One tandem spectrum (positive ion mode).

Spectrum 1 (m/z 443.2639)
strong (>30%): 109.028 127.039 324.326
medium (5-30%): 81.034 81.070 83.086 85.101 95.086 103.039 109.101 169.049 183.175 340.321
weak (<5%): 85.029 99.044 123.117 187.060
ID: Best ion formula, uncertain: C23H39O8+. Estimated probability 0.81. tR 601 s.

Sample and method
Source given for the study: Ocean Environmental Samples
Mass spectrometer: Q Exactive
Study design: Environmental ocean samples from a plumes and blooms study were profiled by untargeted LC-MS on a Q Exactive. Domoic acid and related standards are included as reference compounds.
Method: Q Exactive LC-MS
Study: 220420 PlumesBlooms EnvMetabOrbi
